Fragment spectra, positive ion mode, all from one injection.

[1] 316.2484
95.0856 = 28 C7H11+
97.0649 = 51 C6H9O+
99.0442 = 52 C5H7O2+
99.0805 = 21 C6H11O+
101.0598 = 24 C5H9O2+
115.0755 = 20 C6H11O2+
123.0806 = 29 C8H11O+
212.1471 = 32
258.1523 = 100
272.1680 = 18
-> Ion C17H34NO4+, likely [M+NH4]+ of C17H30O4; structure open. tR 3.9 min.

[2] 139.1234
56.9653 = 4
70.0655 = 7 C4H8N+ (loss of C4H7N)
74.0967 = 15 C4H12N+ (loss of C4H3N)
97.0650 = 4
97.0762 = 8 C5H9N2+ (loss of C3H6)
98.0966 = 8 C6H12N+ (loss of C2H3N)
111.0919 = 5 C6H11N2+ (loss of C2H4)
113.9639 = 4
121.1015 = 5
139.1234 = 100 precursor
-> Tentative composition C8H15N2+. The call may need more than this one scan. tR 4.4 min.

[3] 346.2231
95.0857 = 42 C7H11+
97.0649 = 100 C6H9O+
99.0442 = 64 C5H7O2+
99.0805 = 30 C6H11O+
101.0598 = 37 C5H9O2+
109.1013 = 40 C8H13+
111.0806 = 31 C7H11O+
113.0599 = 27 C6H9O2+
121.1015 = 37 C9H13+
123.0808 = 50 C8H11O+
-> Ion C17H32NO6+, likely [M+NH4]+ of C17H28O6; structure open. tR 4.0 min.

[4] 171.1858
72.0811 = 9 C4H10N+ (loss of C6H13N)
86.0965 = 7 C5H12N+ (loss of C5H11N)
89.0711 = 5
100.1122 = 100 C6H14N+ (loss of C4H9N)
101.1156 = 6
113.1075 = 14 C6H13N2+ (loss of C4H10)
128.1437 = 5 C8H18N+ (loss of C2H5N)
142.1468 = 53
143.1501 = 5
171.1858 = 12 precursor
-> Ion C10H23N2+, likely [M+H]+ of C10H22N2; structure open. tR 4.3 min.
Chance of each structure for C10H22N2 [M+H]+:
  17% N,N,N',N'-tetraethylethene-1,2-diamine, CCN(C=CN(CC)CC)CC
  83% other

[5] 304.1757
81.0701 = 20 C6H9+
95.0857 = 36 C7H11+
97.0649 = 37 C6H9O+
99.0442 = 28 C5H7O2+
99.0806 = 18 C6H11O+
111.0807 = 24 C7H11O+
113.0599 = 100 C6H9O2+
123.1171 = 36 C9H15+
151.1121 = 38 C10H15O+
169.1227 = 20 C10H17O2+
-> Tentative composition C14H26NO6+. tR 3.9 min.

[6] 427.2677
93.0700 = 6 C7H9+
95.0857 = 9 C7H11+
97.0650 = 10 C6H9O+
107.0855 = 6 C8H11+
123.0419 = 6 C5H8NaO2+
123.0806 = 21 C8H11O+
123.1170 = 7 C9H15+
137.0966 = 9 C9H13O+
165.0913 = 13 C10H13O2+
427.2667 = 100 precursor
-> Ion C21H40NaO7+, likely [M+Na]+ of C21H40O7; structure open. This ion alone may not settle the call. tR 4.1 min.

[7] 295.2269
90.9767 = 100
95.0856 = 30 C7H11+
97.0651 = 23 C6H9O+
109.1014 = 42 C8H13+
123.0807 = 35 C8H11O+
137.0966 = 23 C9H13O+
149.1326 = 25 C11H17+
158.9641 = 29
277.2165 = 39 C18H29O2+ (loss of H2O)
295.2270 = 43 precursor
-> Ion C18H31O3+, likely [M+H]+ of C18H30O3; structure open. tR 4.4 min.

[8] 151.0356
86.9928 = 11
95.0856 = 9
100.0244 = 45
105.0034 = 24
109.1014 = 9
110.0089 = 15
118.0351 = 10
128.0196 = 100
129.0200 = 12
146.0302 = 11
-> Likely magnesium adduct ion: MgC5H7N2O2+. tR 3.9 min.

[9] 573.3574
95.0856 = 22 C7H11+
97.1013 = 17 C7H13+
109.1015 = 17 C8H13+
126.0223 = 100 C2H8NO3S+
159.1170 = 25 C12H15+
161.1326 = 29 C12H17+
253.1954 = 23 C19H25+
269.1902 = 26 C19H25O+
377.2835 = 22
520.3115 = 30 C29H46NO5S+ (loss of 2 H2O + NH3)
-> Ion C29H53N2O7S+, likely [M+NH4]+ of C29H49NO7S; structure open. Likely class: Steroids and steroid derivatives. tR 3.8 min.

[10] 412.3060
159.1170 = 6 C12H15+
213.1278 = 5 C15H17O+
213.1641 = 7 C16H21+
231.1382 = 5
281.2268 = 6 C21H29+
323.2371 = 12 C23H31O+ (loss of H11NO4)
341.2477 = 100 C23H33O2+ (loss of H9NO3)
342.2512 = 26
359.2581 = 32 C23H35O3+ (loss of 2 H2O + NH3)
360.2619 = 9
-> [M+NH4]+ of C23H38O5; best candidate, uncertain: Norcholic acid, CC(CC(=O)O)C1CCC2C3C(O)CC4CC(O)CCC4(C)C3CC(O)C12C. Likely class: Steroids and steroid derivatives. tR 4.0 min.
Chance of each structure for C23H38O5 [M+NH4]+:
  53% Norcholic acid, CC(CC(=O)O)C1CCC2C3C(O)CC4CC(O)CCC4(C)C3CC(O)C12C
  8% CC(CCC(=O)O)C1CCC2C1C(O)CC1C2C(O)CC2CC(O)CCC21C
  5% CC(CCC(=O)O)C1CCC2C3C(O)CC4CC(O)CCC4C3CC(O)C12C
  4% Noravicholic acid, CC(CC(=O)O)C1C(O)CC2C3C(O)CC4CC(O)CCC4(C)C3CCC21C
  4% CC(CCC(=O)O)C1C(O)CC2C1CCC1C2C(O)CC2CC(O)CCC21C
  26% other

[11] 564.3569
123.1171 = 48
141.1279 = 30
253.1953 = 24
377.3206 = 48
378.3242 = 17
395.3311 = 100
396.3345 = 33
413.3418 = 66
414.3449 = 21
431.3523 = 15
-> Ion C28H54NO8S+, likely [M+NH4]+ of C28H50O8S; structure open. tR 4.3 min.

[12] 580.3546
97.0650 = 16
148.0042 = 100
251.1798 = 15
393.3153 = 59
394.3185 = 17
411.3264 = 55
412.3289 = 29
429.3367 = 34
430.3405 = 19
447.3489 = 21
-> Low-mass fragments fit 97.0650 C6H9O+. Formula: undetermined. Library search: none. tR 3.9 min.

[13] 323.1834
95.0857 = 6 C7H11+
97.0649 = 10 C6H9O+
107.0856 = 7 C8H11+
111.0053 = 5 C3H4NaO3+
121.1015 = 8 C9H13+
123.0807 = 17 C8H11O+
177.1285 = 6 C12H17O+
235.1671 = 25 C13H24NaO2+ (loss of C3H4O3)
305.1730 = 27 C16H26NaO4+ (loss of H2O)
323.1833 = 100 precursor
-> Tentative composition C16H28NaO5+. tR 4.1 min.
Chance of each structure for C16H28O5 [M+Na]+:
  13% Berkeleylactone F, CC1OC(=O)C=CC(O)C(O)CCCCCCCCC1O
  87% other

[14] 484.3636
95.0854 = 13 C7H11+
97.0649 = 14 C6H9O+
107.0857 = 13 C8H11+
119.0860 = 12 C9H11+
123.0808 = 16 C8H11O+
133.1015 = 14 C10H13+
145.1015 = 15 C11H13+
413.3053 = 100 C27H41O3+ (loss of H9NO3)
414.3090 = 36
431.3159 = 22 C27H43O4+ (loss of 2 H2O + NH3)
-> Likely CC(CCC(O)C(C)C(=O)O)C1CCC2C3C(O)CC4CC(O)CCC4(C)C3CC(O)C12C or a close isomer (C27H46O6, [M+NH4]+). Likely class: Steroids and steroid derivatives. tR 4.3 min.
Chance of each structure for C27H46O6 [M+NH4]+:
  8% CC(CC(O)CC(C)C1CCC2C3C(O)CC4CC(O)CCC4(C)C3CC(O)C12C)C(=O)O
  8% CC(CCC(O)C(C)C(=O)O)C1CCC2C3C(O)CC4CC(O)CCC4(C)C3CC(O)C12C
  4% CCC1C(O)C2C(CC(O)C3(C)C(C(C)CC(CO)C(=O)O)CCC23)C2(C)CCC(O)CC12
  80% other

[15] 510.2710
126.0223 = 6
145.1015 = 5 C11H13+
157.1013 = 6 C12H13+
171.1171 = 100 C13H15+
172.1204 = 16
183.1174 = 5 C14H15+
253.1952 = 31 C19H25+
254.1993 = 7
299.2008 = 47 C20H27O2+
300.2046 = 11
-> Tentative composition C26H40NO9+. tR 3.9 min.

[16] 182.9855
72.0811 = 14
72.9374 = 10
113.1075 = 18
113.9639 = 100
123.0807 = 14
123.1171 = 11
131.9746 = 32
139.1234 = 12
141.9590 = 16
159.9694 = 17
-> Reads as inorganic or metal-containing ion. tR 4.2 min.

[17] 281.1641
82.9451 = 10
109.1014 = 12 C8H13+
146.0605 = 16 C9H8NO+
147.0682 = 12 C9H9NO+•
224.0945 = 10 C14H12N2O+•
225.1024 = 75 C14H13N2O+ (loss of C4H8)
226.1057 = 12
238.1101 = 21 C15H14N2O+•
239.1183 = 41 C15H15N2O+ (loss of C3H6)
281.1647 = 100 precursor
-> Tentative composition C18H21N2O+. tR 4.4 min.

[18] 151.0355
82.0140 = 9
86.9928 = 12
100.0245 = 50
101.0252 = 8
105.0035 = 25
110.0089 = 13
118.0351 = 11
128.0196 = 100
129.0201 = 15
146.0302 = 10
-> Likely magnesium adduct ion: MgC5H7N2O2+. tR 4.3 min.

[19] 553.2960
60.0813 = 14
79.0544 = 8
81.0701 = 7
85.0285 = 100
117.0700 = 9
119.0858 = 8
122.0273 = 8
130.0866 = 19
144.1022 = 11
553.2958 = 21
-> Low-mass fragments fit 144.1022 C7H14NO2+, 130.0866 C6H12NO2+, 119.0858 C9H11+, 117.0700 C9H9+, 85.0285 C4H5O2+, 81.0701 C6H9+, 79.0544 C6H7+, 60.0813 C3H10N+. Commonly read as 85.0285 (the acylcarnitine marker), though other structures fit. Candidate ion formulas, none certain: C24H45N2O12+ 0.16. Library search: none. tR 4.0 min.

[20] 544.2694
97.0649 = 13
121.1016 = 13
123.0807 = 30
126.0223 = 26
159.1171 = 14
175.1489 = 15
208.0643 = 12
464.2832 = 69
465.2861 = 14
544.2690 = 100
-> Low-mass fragments fit 159.1171 C12H15+, 123.0807 C8H11O+, 121.1016 C9H13+, 97.0649 C6H9O+. Formula: undetermined. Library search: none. tR 4.0 min.

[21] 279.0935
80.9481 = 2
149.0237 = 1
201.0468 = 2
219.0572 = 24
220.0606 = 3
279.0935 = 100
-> Tentative composition C18H16OP+. tR 4.2 min.

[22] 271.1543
85.0286 = 21 C4H5O2+
97.0649 = 88 C6H9O+
99.0442 = 100 C5H7O2+
109.1014 = 33 C8H13+
111.0806 = 30 C7H11O+
113.0599 = 29 C6H9O2+
115.0756 = 43 C6H11O2+
123.0808 = 22 C8H11O+
149.1327 = 32 C11H17+
179.1070 = 25 C11H15O2+ (loss of C3H8O3)
-> Ion C14H23O5+, likely [M+H]+ of C14H22O5; structure open. tR 3.9 min.

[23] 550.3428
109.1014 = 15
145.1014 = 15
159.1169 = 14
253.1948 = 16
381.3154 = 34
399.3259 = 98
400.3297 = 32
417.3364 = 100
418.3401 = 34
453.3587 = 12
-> The ion is C27H52NO8S+. tR 4.0 min.

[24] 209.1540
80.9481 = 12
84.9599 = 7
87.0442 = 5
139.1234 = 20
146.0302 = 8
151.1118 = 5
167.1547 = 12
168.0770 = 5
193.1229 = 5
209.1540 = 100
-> The ion is C13H21O2+. This scan alone may not settle the call. tR 4.5 min.

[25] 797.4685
85.0285 = 31 C4H5O2+
95.0856 = 41 C7H11+
109.1014 = 35 C8H13+
141.0186 = 100 C6H5O4+
163.1482 = 23 C12H19+
177.1641 = 22 C13H21+
189.1642 = 23 C14H21+
203.1799 = 34 C15H23+
423.3618 = 44 C30H47O+
441.3731 = 23 C30H49O2+
-> Tentatively Soyasaponin III, CC1(C)CC(O)C2(C)CCC3(C)C(=CCC4C5(C)CCC(OC6OC(C(=O)O)C(O)C(O)C6OC6OC(CO)C(O)C(O)C6O)C(C)(CO)C5CCC43C)C2C1 or a related isomer (C42H68O14, [M+H]+). tR 4.3 min.
Chance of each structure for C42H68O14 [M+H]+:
  29% Soyasaponin III, CC1(C)CC(O)C2(C)CCC3(C)C(=CCC4C5(C)CCC(OC6OC(C(=O)O)C(O)C(O)C6OC6OC(CO)C(O)C(O)C6O)C(C)(CO)C5CCC43C)C2C1
  71% other

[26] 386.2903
60.0813 = 19 C3H10N+
67.0547 = 18 C5H7+
81.0701 = 27 C6H9+
83.0857 = 28 C6H11+
85.0285 = 24 C4H5O2+
95.0856 = 76 C7H11+
109.1014 = 71 C8H13+
123.0807 = 21 C8H11O+
183.1747 = 28 C12H23O+
386.2904 = 100 precursor
-> Ion C21H40NO5+, likely [M+H]+ of C21H39NO5; structure open. tR 4.3 min.

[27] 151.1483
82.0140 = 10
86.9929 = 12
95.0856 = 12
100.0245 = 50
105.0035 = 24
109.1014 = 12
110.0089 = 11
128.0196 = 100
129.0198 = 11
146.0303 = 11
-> Tentative composition C11H19+. Much of the strong signal is not assigned to this ion. tR 4.0 min.

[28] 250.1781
59.0497 = 29 C3H7O+
62.0605 = 9 C2H8NO+
85.0285 = 16 C4H5O2+
107.0858 = 8 C8H11+
111.0442 = 10 C6H7O2+
119.0857 = 8 C9H11+
121.1014 = 10 C9H13+
123.0805 = 21 C8H11O+
147.1171 = 9 C11H15+
250.1779 = 100 precursor
-> Tentatively 13-aminotridec-8-enoic acid, NCCCCC=CCCCCCCC(=O)O or a related isomer (C13H25NO2, [M+Na]+). Likely class: Fatty Acyls. This ion alone may not settle the call. tR 4.1 min.

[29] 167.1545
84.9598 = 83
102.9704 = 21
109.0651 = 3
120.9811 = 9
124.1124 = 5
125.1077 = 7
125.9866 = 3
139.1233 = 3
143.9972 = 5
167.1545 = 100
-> Tentative composition C10H19N2+. The call may need more than this one scan. Much of the strong signal is not assigned to this ion. tR 4.3 min.

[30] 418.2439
95.0856 = 54 C7H11+
97.0649 = 100 C6H9O+
99.0442 = 95 C5H7O2+
101.0599 = 48 C5H9O2+
109.1015 = 42 C8H13+
113.0598 = 50 C6H9O2+
115.0756 = 43 C6H11O2+
121.1015 = 56 C9H13+
123.0807 = 97 C8H11O+
137.0965 = 50 C9H13O+
-> Tentative composition C20H36NO8+. tR 4.0 min.

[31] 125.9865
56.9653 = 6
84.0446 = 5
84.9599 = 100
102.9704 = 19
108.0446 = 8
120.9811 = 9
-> Likely calcium adduct ion: CaC3H4NO2+. tR 4.3 min.

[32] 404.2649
95.0856 = 27 C7H11+
97.0649 = 51 C6H9O+
99.0442 = 45 C5H7O2+
105.0700 = 100 C8H9+
109.1014 = 16 C8H13+
111.0443 = 27 C6H7O2+
113.0599 = 18 C6H9O2+
121.0650 = 38 C8H9O+
121.1016 = 17 C9H13+
123.0807 = 34 C8H11O+
-> Ion C20H38NO7+, likely [M+NH4]+ of C20H34O7; structure open. tR 4.4 min.

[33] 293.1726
90.9768 = 11
95.0857 = 6 C7H11+
97.0650 = 7 C6H9O+
121.1015 = 6 C9H13+
123.0808 = 17 C8H11O+
137.0966 = 6 C9H13O+
205.1567 = 35 C12H22NaO+ (loss of C3H4O3)
231.1720 = 13 C14H24NaO+ (loss of CH2O3)
275.1620 = 26 C15H24NaO3+ (loss of H2O)
293.1725 = 100 precursor
-> Ion C15H26NaO4+, likely [M+Na]+ of C15H26O4; structure open. tR 3.9 min.

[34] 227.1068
90.9767 = 52
91.0543 = 18 C7H7+
95.0856 = 18 C7H11+
100.1122 = 70
117.0701 = 37 C9H9+
121.0651 = 20 C8H9O+
121.1013 = 15
149.0600 = 26 C9H9O2+ (loss of C6H6)
209.1652 = 21
227.1068 = 100 precursor
-> Ion C15H15O2+, likely [M+H]+ of C15H14O2; structure open. tR 3.9 min.
Chance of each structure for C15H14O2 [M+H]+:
  47% Pinosylvin methyl ether, COc1cc(O)cc(C=Cc2ccccc2)c1
  53% other

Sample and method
Species: Mus musculus
MS platform: Q Exactive
Preparation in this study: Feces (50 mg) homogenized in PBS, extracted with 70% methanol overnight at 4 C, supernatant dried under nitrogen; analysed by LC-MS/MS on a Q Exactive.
Treatment: mono-colonized with Paraprevotella clara
Material: feces
Dataset: Mono-Colonized GF Reporter Mice
MassIVE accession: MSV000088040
